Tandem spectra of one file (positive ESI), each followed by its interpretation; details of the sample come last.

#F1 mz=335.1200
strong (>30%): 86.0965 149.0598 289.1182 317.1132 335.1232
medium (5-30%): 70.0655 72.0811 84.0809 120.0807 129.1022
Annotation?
Fragments with one fitting formula: 120.0807 C8H10N+, 86.0965 C5H12N+, 84.0809 C5H10N+, 72.0811 C4H10N+, 70.0655 C4H8N+. Commonly read as 86.0965 (leucine or isoleucine immonium), 84.0809 (lysine or pipecolate immonium), 70.0655 (proline immonium), though other structures fit. Tentative formulas, best first: C14H20N2NaO6+ (93% of fragment height). Elutes at 130 s.

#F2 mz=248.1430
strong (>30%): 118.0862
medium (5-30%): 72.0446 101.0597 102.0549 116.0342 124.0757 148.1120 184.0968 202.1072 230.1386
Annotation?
Fragments with one fitting formula: 118.0862 C5H12NO2+, 102.0549 C4H8NO2+, 72.0446 C3H6NO+. Elutes at 125 s.

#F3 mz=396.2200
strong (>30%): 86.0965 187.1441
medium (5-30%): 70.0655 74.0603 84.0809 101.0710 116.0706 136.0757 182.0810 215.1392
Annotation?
Fragments with one fitting formula: 116.0706 C5H10NO2+, 101.0710 C4H9N2O+, 86.0965 C5H12N+, 84.0809 C5H10N+, 74.0603 C3H8NO+, 70.0655 C4H8N+. Commonly read as 86.0965 (leucine or isoleucine immonium), though other structures fit. Elutes at 111 s.

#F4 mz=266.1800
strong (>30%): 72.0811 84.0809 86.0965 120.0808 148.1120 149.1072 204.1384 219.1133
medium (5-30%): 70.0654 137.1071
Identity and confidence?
Fragments with one fitting formula: 86.0965 C5H12N+, 72.0811 C4H10N+. Commonly read as 86.0965 (leucine or isoleucine immonium), though other structures fit. Elutes at 116 s.

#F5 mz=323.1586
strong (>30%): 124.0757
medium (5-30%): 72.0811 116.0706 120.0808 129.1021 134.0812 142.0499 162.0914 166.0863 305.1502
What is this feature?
Composition C16H23N2O5+; not identified further. A better scan would help confirm this. Confidence 0.94. Elutes at 125 s.
Peak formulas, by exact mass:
- 72.0811 = C4H10N+
- 116.0706 = C5H10NO2+
- 120.0808 = C8H10N+
- 124.0757 = C7H10NO+
- 129.1021 = C6H13N2O+
- 134.0812 = C5H12NO3+
- 142.0499 = C6H8NO3+
- 162.0914 = C10H12NO+
- 166.0863 = C9H12NO2+
- 305.1502 = C16H21N2O4+ loss of H2O

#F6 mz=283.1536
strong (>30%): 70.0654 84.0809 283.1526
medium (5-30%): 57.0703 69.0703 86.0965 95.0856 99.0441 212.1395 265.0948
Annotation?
Fragments with one fitting formula: 95.0856 C7H11+, 86.0965 C5H12N+, 84.0809 C5H10N+, 70.0654 C4H8N+, 69.0703 C5H9+, 57.0703 C4H9+. Commonly read as 86.0965 (leucine or isoleucine immonium), 84.0809 (lysine or pipecolate immonium), 70.0654 (proline immonium), though other structures fit. Elutes at 104 s.

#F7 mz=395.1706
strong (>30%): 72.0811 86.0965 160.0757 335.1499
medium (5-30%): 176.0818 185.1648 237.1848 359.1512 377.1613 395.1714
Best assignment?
Likely formula C21H22N4O4 ([M+H]+, ion C21H23N4O4+). Confidence 0.80. Elutes at 121 s.
Peak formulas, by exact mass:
- 72.0811 = C4H10N+
- 86.0965 = C5H12N+
- 160.0757 = C10H10NO+
- 176.0818 = C9H10N3O+
- 335.1499 = C19H19N4O2+ loss of C2H4O2
- 359.1512 = C21H19N4O2+ loss of 2 H2O
- 377.1613 = C21H21N4O3+ loss of H2O
- 395.1714 = precursor

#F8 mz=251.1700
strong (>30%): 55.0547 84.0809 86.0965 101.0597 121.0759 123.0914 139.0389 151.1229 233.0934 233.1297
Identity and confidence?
Fragments with one fitting formula: 86.0965 C5H12N+, 84.0809 C5H10N+. Commonly read as 86.0965 (leucine or isoleucine immonium), 84.0809 (lysine or pipecolate immonium), though other structures fit. Elutes at 80 s.

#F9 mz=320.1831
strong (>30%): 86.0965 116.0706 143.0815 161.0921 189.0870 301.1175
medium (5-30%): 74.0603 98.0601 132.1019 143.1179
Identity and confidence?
Likely formula C13H25N3O6 ([M+H]+, ion C13H26N3O6+). A better scan would help confirm this. Confidence 0.72. Elutes at 52 s.
Peak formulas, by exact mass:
- 74.0603 = C3H8NO+
- 86.0965 = C5H12N+
- 98.0601 = C5H8NO+
- 116.0706 = C5H10NO2+
- 132.1019 = C6H14NO2+
- 143.0815 = C6H11N2O2+
- 143.1179 = C7H15N2O+
- 161.0921 = C6H13N2O3+
- 189.0870 = C7H13N2O4+
Ranked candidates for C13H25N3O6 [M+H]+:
- Ser-Thr-Ile, CCC(C)C(NC(=O)C(NC(=O)C(N)CO)C(C)O)C(=O)O (0.08)
- Ser-Thr-Leu, CC(C)CC(NC(=O)C(NC(=O)C(N)CO)C(C)O)C(=O)O (0.07)
- something else (0.85)

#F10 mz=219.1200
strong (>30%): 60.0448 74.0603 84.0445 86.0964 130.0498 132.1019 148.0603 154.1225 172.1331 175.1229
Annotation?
Fragments with one fitting formula: 86.0964 C5H12N+, 84.0445 C4H6NO+, 74.0603 C3H8NO+. Commonly read as 86.0964 (leucine or isoleucine immonium), 84.0445 (glutamate or glutamine fragment), though other structures fit. Elutes at 52 s.

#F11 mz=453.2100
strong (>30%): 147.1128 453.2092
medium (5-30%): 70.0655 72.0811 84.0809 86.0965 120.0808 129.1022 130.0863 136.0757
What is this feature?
Fragments with one fitting formula: 120.0808 C8H10N+, 86.0965 C5H12N+, 84.0809 C5H10N+, 72.0811 C4H10N+, 70.0655 C4H8N+. Commonly read as 86.0965 (leucine or isoleucine immonium), 84.0809 (lysine or pipecolate immonium), 70.0655 (proline immonium), though other structures fit. Elutes at 126 s.

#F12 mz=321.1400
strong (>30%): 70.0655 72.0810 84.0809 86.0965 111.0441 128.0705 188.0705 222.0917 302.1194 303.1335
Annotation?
Fragments with one fitting formula: 86.0965 C5H12N+, 84.0809 C5H10N+, 72.0810 C4H10N+, 70.0655 C4H8N+. Commonly read as 86.0965 (leucine or isoleucine immonium), 84.0809 (lysine or pipecolate immonium), 70.0655 (proline immonium), though other structures fit. Elutes at 88 s.

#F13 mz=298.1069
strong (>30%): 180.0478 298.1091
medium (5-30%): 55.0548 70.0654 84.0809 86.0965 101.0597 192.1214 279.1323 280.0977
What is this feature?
Mass differences fit H2O to 280.0977. Fragments with one fitting formula: 86.0965 C5H12N+, 84.0809 C5H10N+, 70.0654 C4H8N+, 55.0548 C4H7+. Commonly read as 86.0965 (leucine or isoleucine immonium), 84.0809 (lysine or pipecolate immonium), 70.0654 (proline immonium), though other structures fit. Elutes at 93 s.

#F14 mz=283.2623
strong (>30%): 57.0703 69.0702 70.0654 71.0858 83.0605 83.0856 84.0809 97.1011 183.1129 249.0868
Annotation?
Fragments with one fitting formula: 97.1011 C7H13+, 83.0856 C6H11+, 83.0605 C4H7N2+, 71.0858 C5H11+, 70.0654 C4H8N+, 69.0702 C5H9+, 57.0703 C4H9+. Commonly read as 70.0654 (proline immonium), though other structures fit. Elutes at 48 s.

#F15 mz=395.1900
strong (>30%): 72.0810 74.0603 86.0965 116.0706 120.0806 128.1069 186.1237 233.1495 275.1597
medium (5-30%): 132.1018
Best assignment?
Best ion formula, uncertain: C18H27N4O6+. A better scan would help confirm this. Confidence 0.55. Elutes at 70 s.
Peak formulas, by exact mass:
- 72.0810 = C4H10N+
- 74.0603 = C3H8NO+
- 86.0965 = C5H12N+
- 116.0706 = C5H10NO2+
- 120.0806 = C8H10N+
- 128.1069 = C7H14NO+
- 132.1018 = C6H14NO2+
- 186.1237 = C8H16N3O2+
- 233.1495 = C10H21N2O4+
- 275.1597 = C12H23N2O5+
Ranked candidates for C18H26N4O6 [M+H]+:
- Gln-Thr-Phe, CC(O)C(NC(=O)C(N)CCC(N)=O)C(=O)NC(Cc1ccccc1)C(=O)O (0.33)
- something else (0.67)

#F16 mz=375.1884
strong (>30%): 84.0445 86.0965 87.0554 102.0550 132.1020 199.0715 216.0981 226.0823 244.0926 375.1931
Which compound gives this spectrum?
Tentatively Asn-Glu-Ile, CCC(C)C(NC(=O)C(CCC(=O)O)NC(=O)C(N)CC(N)=O)C(=O)O or a related isomer (C15H26N4O7, [M+H]+). Class: Polypeptides. Confidence 0.52. Elutes at 58 s.
Peak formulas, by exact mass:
- 84.0445 = C4H6NO+
- 86.0965 = C5H12N+
- 87.0554 = C3H7N2O+
- 102.0550 = C4H8NO2+
- 132.1020 = C6H14NO2+
- 199.0715 = C8H11N2O4+
- 216.0981 = C8H14N3O4+
- 226.0823 = C9H12N3O4+
- 244.0926 = C9H14N3O5+
Ranked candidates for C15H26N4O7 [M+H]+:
- Asn-Glu-Ile, CCC(C)C(NC(=O)C(CCC(=O)O)NC(=O)C(N)CC(N)=O)C(=O)O (0.34)
- Asn-Glu-Leu, CC(C)CC(NC(=O)C(CCC(=O)O)NC(=O)C(N)CC(N)=O)C(=O)O (0.03)
- something else (0.63)

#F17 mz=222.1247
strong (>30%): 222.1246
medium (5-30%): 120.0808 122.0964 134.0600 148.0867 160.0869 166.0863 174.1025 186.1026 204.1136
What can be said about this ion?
Mass differences fit H2O to 204.1136. Tentative formulas, best first: C11H16N3O2+ (90% of fragment height). If right, neutral C11H15N3O2, [M+H]+. Assuming C11H16N3O2+: fragments: 204.1136 C11H14N3O+, 186.1026 C11H12N3+, 174.1025 C10H12N3+, 166.0863 C9H12NO2+, 160.0869 C9H10N3+, 148.0867 C8H10N3+, 134.0600 C8H8NO+, 122.0964 C8H12N+, 120.0808 C8H10N+. Elutes at 54 s.

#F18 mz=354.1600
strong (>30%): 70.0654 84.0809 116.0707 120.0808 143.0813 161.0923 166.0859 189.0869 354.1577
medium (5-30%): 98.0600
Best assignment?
Fragments with one fitting formula: 120.0808 C8H10N+, 116.0707 C5H10NO2+, 84.0809 C5H10N+, 70.0654 C4H8N+. Commonly read as 120.0808 (phenylalanine immonium), 84.0809 (lysine or pipecolate immonium), 70.0654 (proline immonium), though other structures fit. Elutes at 71 s.

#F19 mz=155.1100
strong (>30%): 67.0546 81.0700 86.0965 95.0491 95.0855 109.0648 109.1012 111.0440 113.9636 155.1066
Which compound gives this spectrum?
No confident match or formula. Elutes at 57 s.

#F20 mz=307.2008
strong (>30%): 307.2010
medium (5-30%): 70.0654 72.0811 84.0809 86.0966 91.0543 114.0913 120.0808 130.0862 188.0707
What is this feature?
Best ion formula, uncertain: C17H27N2O3+. A better scan would help confirm this. Confidence 0.67. Elutes at 83 s.
Peak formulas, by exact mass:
- 70.0654 = C4H8N+
- 72.0811 = C4H10N+
- 84.0809 = C5H10N+
- 86.0966 = C5H12N+
- 91.0543 = C7H7+
- 114.0913 = C6H12NO+
- 120.0808 = C8H10N+
- 130.0862 = C6H12NO2+
- 307.2010 = precursor

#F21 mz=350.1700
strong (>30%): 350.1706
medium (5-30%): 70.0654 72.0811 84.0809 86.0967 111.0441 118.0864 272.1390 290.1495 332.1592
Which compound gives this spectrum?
Best ion formula, uncertain: C17H24N3O5+. Confidence 0.81. Elutes at 78 s.
Peak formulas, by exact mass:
- 70.0654 = C4H8N+
- 72.0811 = C4H10N+
- 84.0809 = C5H10N+
- 86.0967 = C5H12N+
- 111.0441 = C6H7O2+
- 118.0864 = C5H12NO2+
- 272.1390 = C15H18N3O2+ loss of C2H6O3
- 290.1495 = C15H20N3O3+ loss of C2H4O2
- 332.1592 = C17H22N3O4+ loss of H2O
- 350.1706 = precursor

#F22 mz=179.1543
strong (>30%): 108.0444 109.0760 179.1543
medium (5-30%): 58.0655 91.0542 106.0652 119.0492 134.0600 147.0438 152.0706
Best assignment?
Best ion formula, uncertain: C11H19N2+. Elutes at 80 s.

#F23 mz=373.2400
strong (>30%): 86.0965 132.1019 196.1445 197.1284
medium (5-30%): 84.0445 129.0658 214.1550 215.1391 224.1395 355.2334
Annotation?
Fragments with one fitting formula: 86.0965 C5H12N+, 84.0445 C4H6NO+. Commonly read as 86.0965 (leucine or isoleucine immonium), though other structures fit. Elutes at 127 s.

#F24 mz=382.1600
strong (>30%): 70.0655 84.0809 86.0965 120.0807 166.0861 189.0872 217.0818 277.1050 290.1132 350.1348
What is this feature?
Best ion formula, uncertain: C17H24N3O7+. Confidence 0.55. Elutes at 93 s.
Peak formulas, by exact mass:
- 70.0655 = C4H8N+
- 84.0809 = C5H10N+
- 86.0965 = C5H12N+
- 120.0807 = C8H10N+
- 166.0861 = C9H12NO2+
- 189.0872 = C7H13N2O4+
- 217.0818 = C8H13N2O5+
- 290.1132 = C14H16N3O4+ loss of C3H8O3
- 350.1348 = C16H20N3O6+ loss of CH4O
Ranked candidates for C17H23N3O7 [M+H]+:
- Glu-Ser-Phe, NC(CCC(=O)O)C(=O)NC(CO)C(=O)NC(Cc1ccccc1)C(=O)O (0.15)
- Ser-Glu-Phe, NC(CO)C(=O)NC(CCC(=O)O)C(=O)NC(Cc1ccccc1)C(=O)O (0.11)
- something else (0.74)

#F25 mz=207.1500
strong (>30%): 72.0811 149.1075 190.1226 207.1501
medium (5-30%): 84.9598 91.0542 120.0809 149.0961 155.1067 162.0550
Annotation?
Likely formula C12H18N2O ([M+H]+, ion C12H19N2O+). Confidence 0.89. Elutes at 74 s.
Peak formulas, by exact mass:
- 72.0811 = C4H10N+
- 91.0542 = C7H7+
- 120.0809 = C8H10N+ loss of C4H9NO
- 149.0961 = C10H13O+ loss of C2H6N2
- 149.1075 = C9H13N2+ loss of C3H6O
- 190.1226 = C12H16NO+ loss of NH3
- 207.1501 = precursor
Ranked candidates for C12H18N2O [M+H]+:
- N-(4-aminobutyl)-2-phenylacetamide, NCCCCNC(=O)Cc1ccccc1 (in silico) (0.22)
- something else (0.78)

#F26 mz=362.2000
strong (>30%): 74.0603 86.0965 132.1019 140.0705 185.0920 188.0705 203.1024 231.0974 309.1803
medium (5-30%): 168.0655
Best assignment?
Fragments with one fitting formula: 86.0965 C5H12N+, 74.0603 C3H8NO+. Commonly read as 86.0965 (leucine or isoleucine immonium), though other structures fit. Elutes at 71 s.

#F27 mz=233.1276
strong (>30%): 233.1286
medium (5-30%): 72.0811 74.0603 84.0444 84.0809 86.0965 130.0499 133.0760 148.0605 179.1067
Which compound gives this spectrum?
Best ion formula, uncertain: C13H17N2O2+. A better scan would help confirm this. Confidence 0.77. Elutes at 98 s.
Peak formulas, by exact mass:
- 72.0811 = C4H10N+
- 74.0603 = C3H8NO+
- 84.0444 = C4H6NO+
- 84.0809 = C5H10N+
- 86.0965 = C5H12N+
- 133.0760 = C8H9N2+
- 179.1067 = C11H15O2+ loss of C2H2N2
- 233.1286 = precursor

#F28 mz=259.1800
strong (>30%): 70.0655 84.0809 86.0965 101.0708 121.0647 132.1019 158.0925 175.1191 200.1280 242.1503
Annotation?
Fragments with one fitting formula: 101.0708 C4H9N2O+, 86.0965 C5H12N+, 84.0809 C5H10N+, 70.0655 C4H8N+. Commonly read as 86.0965 (leucine or isoleucine immonium), 84.0809 (lysine or pipecolate immonium), 70.0655 (proline immonium), though other structures fit. Elutes at 54 s.

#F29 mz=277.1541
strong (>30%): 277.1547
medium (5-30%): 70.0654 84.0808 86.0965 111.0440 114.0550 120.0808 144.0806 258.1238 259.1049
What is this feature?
Best ion formula, uncertain: C15H21N2O3+. Confidence 0.55. Elutes at 60 s.
Peak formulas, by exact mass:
- 70.0654 = C4H8N+
- 84.0808 = C5H10N+
- 86.0965 = C5H12N+
- 111.0440 = C6H7O2+
- 114.0550 = C5H8NO2+
- 120.0808 = C8H10N+
- 144.0806 = C10H10N+
- 277.1547 = precursor

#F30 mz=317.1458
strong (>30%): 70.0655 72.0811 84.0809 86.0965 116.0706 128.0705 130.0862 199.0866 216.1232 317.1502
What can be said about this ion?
Fragments with one fitting formula: 116.0706 C5H10NO2+, 86.0965 C5H12N+, 84.0809 C5H10N+, 72.0811 C4H10N+, 70.0655 C4H8N+. Commonly read as 86.0965 (leucine or isoleucine immonium), 84.0809 (lysine or pipecolate immonium), 70.0655 (proline immonium), though other structures fit. Tentative formulas, best first: C12H21N4O6+ (89% of fragment height). Elutes at 76 s.

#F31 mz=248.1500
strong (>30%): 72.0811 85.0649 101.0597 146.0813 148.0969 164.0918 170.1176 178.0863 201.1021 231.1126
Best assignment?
Tentative formulas, best first: C11H22NO5+ (86% of fragment height). If right, neutral C11H21NO5, [M+H]+. Assuming C11H22NO5+: peaks explained: 178.0863 C10H12NO2+, 170.1176 C9H16NO2+, 164.0918 C6H14NO4+, 148.0969 C6H14NO3+, 146.0813 C6H12NO3+, 101.0597 C5H9O2+, 85.0649 C5H9O+, 72.0811 C4H10N+. Elutes at 69 s.

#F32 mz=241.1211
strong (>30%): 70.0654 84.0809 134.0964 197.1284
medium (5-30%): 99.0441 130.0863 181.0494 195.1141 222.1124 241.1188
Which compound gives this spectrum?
Fragments with one fitting formula: 134.0964 C9H12N+, 84.0809 C5H10N+, 70.0654 C4H8N+. Commonly read as 84.0809 (lysine or pipecolate immonium), 70.0654 (proline immonium), though other structures fit. Elutes at 96 s.

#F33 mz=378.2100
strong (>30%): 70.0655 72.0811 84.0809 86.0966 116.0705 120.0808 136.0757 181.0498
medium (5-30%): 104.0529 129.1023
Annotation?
Fragments with one fitting formula: 120.0808 C8H10N+, 116.0705 C5H10NO2+, 86.0966 C5H12N+, 84.0809 C5H10N+, 72.0811 C4H10N+, 70.0655 C4H8N+. Commonly read as 120.0808 (phenylalanine immonium), 86.0966 (leucine or isoleucine immonium), 84.0809 (lysine or pipecolate immonium), though other structures fit. Elutes at 99 s.

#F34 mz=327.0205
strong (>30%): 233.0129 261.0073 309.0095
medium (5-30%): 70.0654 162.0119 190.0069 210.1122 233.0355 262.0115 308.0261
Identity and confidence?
[M+H]+ of C11H10N4O4S2; best candidate, uncertain: Hirudonucleodisulfide b, CSc1c(C(O)CO)sc2nc3[nH]c(=O)[nH]c(=O)c3nc12. Class: Pteridines and derivatives. Confidence 0.67. Elutes at 90 s.
Peak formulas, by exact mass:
- 162.0119 = C7H4N3S+
- 233.0129 = C9H5N4O2S+ loss of C2H6O2S
- 309.0095 = C11H9N4O3S2+ loss of H2O
Ranked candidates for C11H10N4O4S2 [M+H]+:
- Hirudonucleodisulfide b, CSc1c(C(O)CO)sc2nc3[nH]c(=O)[nH]c(=O)c3nc12 (0.67)
- something else (0.33)

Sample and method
Species: Homo sapiens
Mass spectrometer: Q Exactive
Sample: clinical group: healthy; material: feces; extract: ethanol-water (9:1); method: C18 positive ESI, Q Exactive
Dataset: Amerindians UrbanizationGradient
Keywords: feces, urine, skin, urban
MassIVE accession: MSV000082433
